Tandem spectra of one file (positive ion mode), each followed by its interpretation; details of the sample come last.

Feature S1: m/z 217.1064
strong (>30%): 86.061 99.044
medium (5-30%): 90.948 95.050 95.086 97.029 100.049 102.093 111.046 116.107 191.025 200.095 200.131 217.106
Ion formula probably C9H14N4NaO+. A better scan would help confirm this. Some main peaks are unassigned, so the spectrum may be mixed. Elutes at 0.5 min.

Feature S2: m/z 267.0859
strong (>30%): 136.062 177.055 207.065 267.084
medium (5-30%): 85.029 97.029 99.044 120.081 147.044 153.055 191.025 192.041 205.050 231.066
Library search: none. Formula: undetermined. Losses from the precursor: 2 H2O to 231.066, C2H4O2 to 207.065. Fragments with one fitting formula: 136.062 C5H6N5+, 120.081 C8H10N+, 99.044 C5H7O2+, 97.029 C5H5O2+, 85.029 C4H5O2+. Commonly read as 136.062 (protonated adenine), 120.081 (phenylalanine immonium), though other structures fit. Elutes at 0.5 min.

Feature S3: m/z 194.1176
strong (>30%): 87.045 [C4H7O2+] 108.081 [C7H10N+ (loss of C4H6O2)] 173.012 191.023 194.116 [C11H16NO2+ (precursor)]
medium (5-30%): 89.060 99.045 [C5H7O2+ (loss of C6H9N)] 107.049 [C7H7O+ (loss of C4H9NO)] 109.084 110.060 [C6H8NO+ (loss of C5H8O)] 135.044 [C8H7O2+ (loss of C3H9N)] 147.033
weak (<5%): 129.022 149.060 [C9H9O2+ (loss of C2H7N)]
Ion formula C11H16NO2+; adduct and structure open. A better scan would help confirm this. Elutes at 0.5 min.

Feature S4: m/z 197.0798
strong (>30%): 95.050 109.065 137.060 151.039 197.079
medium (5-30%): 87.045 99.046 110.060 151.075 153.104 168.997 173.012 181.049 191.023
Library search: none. Formula: undetermined. Losses from the precursor: CH2O2 to 151.075, C2H6O to 151.039, C2H4O2 to 137.060. Fragments with one fitting formula: 109.065 C7H9O+, 95.050 C6H7O+, 87.045 C4H7O2+. Elutes at 0.5 min.

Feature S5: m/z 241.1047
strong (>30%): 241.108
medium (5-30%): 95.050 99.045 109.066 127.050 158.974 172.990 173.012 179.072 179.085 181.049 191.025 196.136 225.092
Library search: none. Formula: undetermined. Fragments with one fitting formula: 99.045 C5H7O2+. Elutes at 0.5 min.

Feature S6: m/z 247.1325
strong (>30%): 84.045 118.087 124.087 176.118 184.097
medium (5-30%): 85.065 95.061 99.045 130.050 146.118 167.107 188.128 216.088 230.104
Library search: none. Formula: undetermined. Fragments with one fitting formula: 124.087 C6H10N3+, 99.045 C5H7O2+, 95.061 C5H7N2+, 85.065 C5H9O+, 84.045 C4H6NO+. Commonly read as 84.045 (glutamate or glutamine fragment), though other structures fit. Elutes at 0.5 min.

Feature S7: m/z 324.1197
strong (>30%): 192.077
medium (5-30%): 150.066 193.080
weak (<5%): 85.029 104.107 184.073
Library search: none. Ranked ion formulas (unconfirmed): C14H18N3O6+ (88% of fragment height). Losses from the precursor: C5H8O4 to 192.077. Elutes at 0.6 min.

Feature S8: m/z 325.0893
strong (>30%): 192.077 325.089 [C13H18NaO8+ (precursor)]
medium (5-30%): 85.029 [C4H5O2+] 102.092 104.107 150.066 176.128 184.073 193.080 194.056 194.092
weak (<5%): 97.029 127.039 176.081
Ion formula probably C13H18NaO8+. Elutes at 0.6 min.

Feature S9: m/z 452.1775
strong (>30%): 85.029 [C4H5O2+] 97.029 [C5H5O2+] 109.029 [C6H5O2+] 115.039 [C5H7O3+] 133.050 [C5H9O4+] 141.055 [C7H9O3+] 271.119 [C13H19O6+] 272.122
medium (5-30%): 87.045 [C4H7O2+] 127.039 [C6H7O3+] 145.049 [C6H9O4+] 165.055 [C9H9O3+] 177.057 [C13H7N+•] 237.075 [C12H13O5+]
Tentatively COc1cc(OC2OC(COC3OCC(O)(CO)C3O)C(O)C(O)C2O)ccc1O or a related isomer (C18H26O12, [M+NH4]+). Elutes at 0.6 min.

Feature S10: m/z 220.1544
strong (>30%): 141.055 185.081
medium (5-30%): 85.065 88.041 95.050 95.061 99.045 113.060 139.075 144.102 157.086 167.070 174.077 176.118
Ion formula probably C10H22NO4+. A better scan would help confirm this. Some main peaks are unassigned, so the spectrum may be mixed. Elutes at 0.6 min.

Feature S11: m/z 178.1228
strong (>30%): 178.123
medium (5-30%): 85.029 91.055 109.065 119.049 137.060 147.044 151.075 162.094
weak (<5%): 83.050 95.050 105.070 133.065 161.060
Ion formula C11H16NO+; adduct and structure open. Elutes at 0.6 min.

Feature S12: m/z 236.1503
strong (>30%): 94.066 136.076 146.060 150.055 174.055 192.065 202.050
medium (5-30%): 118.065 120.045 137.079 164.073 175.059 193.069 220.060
Ion formula probably C10H22NO5+. A better scan would help confirm this. Some main peaks are unassigned, so the spectrum may be mixed. Elutes at 0.6 min.

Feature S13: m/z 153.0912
strong (>30%): 95.050 [C6H7O+ (loss of C3H6O)]
medium (5-30%): 79.055 [C6H7+ (loss of C3H6O2)] 81.070 [C6H9+ (loss of C3H4O2)] 93.070 [C7H9+ (loss of C2H4O2)] 97.065 [C6H9O+ (loss of C3H4O)] 99.044 [C5H7O2+ (loss of C4H6)] 109.065 [C7H9O+ (loss of C2H4O)] 111.044 [C6H7O2+ (loss of C3H6)] 111.081 [C7H11O+ (loss of C2H2O)] 113.964 125.060 [C7H9O2+ (loss of C2H4)] 131.974 137.023 153.091 [C9H13O2+ (precursor)]
Ion C9H13O2+, likely [M+H]+ of C9H12O2; structure open. Elutes at 0.6 min.

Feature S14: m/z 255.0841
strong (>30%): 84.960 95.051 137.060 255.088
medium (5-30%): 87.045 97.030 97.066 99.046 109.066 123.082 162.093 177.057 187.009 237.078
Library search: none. Formula: undetermined. Fragments with one fitting formula: 87.045 C4H7O2+. Elutes at 0.6 min.

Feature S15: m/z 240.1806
strong (>30%): 89.060 [C4H9O2+] 195.123 [C8H19O5+ (loss of C2H7N)]
medium (5-30%): 133.086 177.112 [C8H17O4+ (loss of C2H9NO)] 196.126
weak (<5%): 90.064 107.071 [C4H11O3+ from *OCCOCCO] 134.089 151.096 [C6H15O4+ from *OCCOCCOCCO]
Likely 3,6,9,12-Tetraoxatetradecan-1-ol, CCOCCOCCOCCOCCO (C10H22O5, [M+NH4]+). Elutes at 0.6 min.
Possible structures for C10H22O5 [M+NH4]+ (probability): 73% 3,6,9,12-Tetraoxatetradecan-1-ol, CCOCCOCCOCCOCCO | 27% not listed

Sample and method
Listed for the study as a whole: Homo sapiens, environmental samples
MS platform: Orbitrap (Q-Exactive)
Study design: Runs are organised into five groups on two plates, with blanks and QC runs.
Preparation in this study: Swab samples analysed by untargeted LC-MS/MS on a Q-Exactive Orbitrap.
This injection: material: swab
